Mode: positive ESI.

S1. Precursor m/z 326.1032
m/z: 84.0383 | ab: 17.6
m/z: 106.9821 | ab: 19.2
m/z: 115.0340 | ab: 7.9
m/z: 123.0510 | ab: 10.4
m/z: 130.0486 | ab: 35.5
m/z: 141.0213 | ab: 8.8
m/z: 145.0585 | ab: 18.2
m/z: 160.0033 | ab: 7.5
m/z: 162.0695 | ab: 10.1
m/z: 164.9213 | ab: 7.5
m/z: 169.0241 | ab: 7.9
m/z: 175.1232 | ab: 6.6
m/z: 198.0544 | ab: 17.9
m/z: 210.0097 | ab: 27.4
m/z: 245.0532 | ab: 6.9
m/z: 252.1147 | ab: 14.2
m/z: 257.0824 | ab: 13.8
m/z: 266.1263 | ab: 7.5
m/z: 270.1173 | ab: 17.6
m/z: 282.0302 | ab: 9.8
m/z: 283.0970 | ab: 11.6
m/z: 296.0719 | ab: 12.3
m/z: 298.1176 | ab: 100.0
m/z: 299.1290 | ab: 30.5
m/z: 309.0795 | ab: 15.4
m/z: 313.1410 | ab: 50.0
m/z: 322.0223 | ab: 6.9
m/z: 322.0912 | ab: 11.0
Losses from the precursor: HNCO to 283.0970. Small ions: 145.0585 C5H9N2O3+. RT 2.4 min.

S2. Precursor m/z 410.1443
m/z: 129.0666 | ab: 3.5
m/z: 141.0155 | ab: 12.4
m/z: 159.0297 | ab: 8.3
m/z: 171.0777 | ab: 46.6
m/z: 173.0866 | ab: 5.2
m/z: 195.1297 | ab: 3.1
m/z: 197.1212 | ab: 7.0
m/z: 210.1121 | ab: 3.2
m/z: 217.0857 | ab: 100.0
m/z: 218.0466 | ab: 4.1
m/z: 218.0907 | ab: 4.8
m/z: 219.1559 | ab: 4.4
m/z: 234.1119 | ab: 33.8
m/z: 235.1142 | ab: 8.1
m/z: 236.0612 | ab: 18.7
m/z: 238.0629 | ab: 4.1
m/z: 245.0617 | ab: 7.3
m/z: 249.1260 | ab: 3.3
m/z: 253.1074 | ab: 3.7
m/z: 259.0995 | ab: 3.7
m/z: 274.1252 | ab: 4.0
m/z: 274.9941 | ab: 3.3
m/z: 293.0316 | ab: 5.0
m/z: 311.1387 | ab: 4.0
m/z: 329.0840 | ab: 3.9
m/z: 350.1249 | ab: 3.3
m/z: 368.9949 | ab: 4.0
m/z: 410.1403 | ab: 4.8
The ion is C19H24NO9+. A better scan would help confirm this. RT 2.8 min.
Peak assignments: m/z 410.1403 precursor; m/z 274.1252 C12H20NO6+ loss of C7H4O3; m/z 234.1119 C13H16NO3+ loss of C6H8O6; m/z 217.0857 C13H13O3+ loss of C6H11NO6; m/z 159.0297 C6H7O5+

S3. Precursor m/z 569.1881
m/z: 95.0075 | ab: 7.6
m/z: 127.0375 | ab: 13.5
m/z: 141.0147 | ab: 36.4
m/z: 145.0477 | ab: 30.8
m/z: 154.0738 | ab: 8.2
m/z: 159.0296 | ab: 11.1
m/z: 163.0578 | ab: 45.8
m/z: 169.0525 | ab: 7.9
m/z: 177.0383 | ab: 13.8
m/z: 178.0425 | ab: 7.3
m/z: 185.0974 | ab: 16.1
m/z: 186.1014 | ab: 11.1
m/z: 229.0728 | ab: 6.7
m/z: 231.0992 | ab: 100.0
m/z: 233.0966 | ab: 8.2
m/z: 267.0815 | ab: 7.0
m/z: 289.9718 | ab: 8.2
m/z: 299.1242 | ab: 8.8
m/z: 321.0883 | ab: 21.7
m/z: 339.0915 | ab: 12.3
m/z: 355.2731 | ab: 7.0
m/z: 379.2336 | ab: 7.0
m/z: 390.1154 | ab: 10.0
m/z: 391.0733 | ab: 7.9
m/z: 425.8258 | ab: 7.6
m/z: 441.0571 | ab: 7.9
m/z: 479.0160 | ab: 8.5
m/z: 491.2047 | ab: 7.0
Tentative composition C26H33O14+. RT 3.1 min.
Peak assignments: m/z 339.0915 C12H19O11+; m/z 299.1242 C18H19O4+; m/z 267.0815 C20H11O+; m/z 233.0966 C17H13O+; m/z 231.0992 C14H15O3+; m/z 177.0383 C6H9O6+; m/z 163.0578 C6H11O5+; m/z 159.0296 C6H7O5+; m/z 145.0477 C6H9O4+; m/z 127.0375 C6H7O3+

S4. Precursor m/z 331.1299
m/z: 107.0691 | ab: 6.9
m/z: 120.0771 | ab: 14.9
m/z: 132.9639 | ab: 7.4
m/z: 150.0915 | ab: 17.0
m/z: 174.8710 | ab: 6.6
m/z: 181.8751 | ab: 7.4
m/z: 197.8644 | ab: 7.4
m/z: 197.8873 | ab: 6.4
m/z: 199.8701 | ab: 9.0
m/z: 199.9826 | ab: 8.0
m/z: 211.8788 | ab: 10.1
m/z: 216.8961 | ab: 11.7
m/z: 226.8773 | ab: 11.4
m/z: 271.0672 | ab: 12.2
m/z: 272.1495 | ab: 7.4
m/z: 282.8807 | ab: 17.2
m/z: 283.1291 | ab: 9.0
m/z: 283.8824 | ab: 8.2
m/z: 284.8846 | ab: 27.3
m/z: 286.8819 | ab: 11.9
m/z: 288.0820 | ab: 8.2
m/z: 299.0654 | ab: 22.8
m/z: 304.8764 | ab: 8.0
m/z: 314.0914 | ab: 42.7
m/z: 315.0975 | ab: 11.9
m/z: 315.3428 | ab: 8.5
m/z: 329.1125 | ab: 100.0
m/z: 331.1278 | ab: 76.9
Small ions: 107.0691 C4H11O3+. Ranked ion formulas (unconfirmed): C17H19N2O5+ (43% of fragment height). RT 7.5 min.

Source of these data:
Source: Homo sapiens
Acquired on: maXis
Clinical group: healthy
Material: urine
Project: DrugMetabolism
